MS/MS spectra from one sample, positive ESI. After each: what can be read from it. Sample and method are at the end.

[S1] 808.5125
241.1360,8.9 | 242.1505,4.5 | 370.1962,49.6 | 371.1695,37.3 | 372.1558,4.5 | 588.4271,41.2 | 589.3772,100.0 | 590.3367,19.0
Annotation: Best ion formula, uncertain: C48H69N3NaO6+. The selected precursor is its M+2 isotope peak. Confidence 0.65. Elutes at 854 s.

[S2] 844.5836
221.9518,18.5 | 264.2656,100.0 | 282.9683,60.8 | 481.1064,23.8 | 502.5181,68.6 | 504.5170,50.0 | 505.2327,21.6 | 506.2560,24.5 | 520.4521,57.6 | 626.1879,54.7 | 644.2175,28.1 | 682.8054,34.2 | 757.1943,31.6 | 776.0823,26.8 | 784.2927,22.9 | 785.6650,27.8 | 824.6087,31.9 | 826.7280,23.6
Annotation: Best ion formula, uncertain: C49H83NO8P+. A better scan would help confirm this. Much of the strong signal is not assigned to this ion. Elutes at 850 s.

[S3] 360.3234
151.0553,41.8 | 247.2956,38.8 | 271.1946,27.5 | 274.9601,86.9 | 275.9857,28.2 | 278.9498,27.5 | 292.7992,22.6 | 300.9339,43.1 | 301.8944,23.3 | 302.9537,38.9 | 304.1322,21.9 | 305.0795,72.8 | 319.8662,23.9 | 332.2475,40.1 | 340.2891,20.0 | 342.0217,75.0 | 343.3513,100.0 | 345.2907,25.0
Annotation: Ion formula C22H43NNaO+; adduct and structure open. Another ion of the same compound would help confirm this. Much of the strong signal is not assigned to this ion. Elutes at 839 s.

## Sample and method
Sample origin: Homo sapiens
MS platform: LTQ Orbitrap Velos
Run details: treatment: mock infection; material: cultured cells (lipid extract); method: positive ion mode lipidomics, LC-MS/MS; strain: Huh7 cell line; time: 24 h post infection
Project: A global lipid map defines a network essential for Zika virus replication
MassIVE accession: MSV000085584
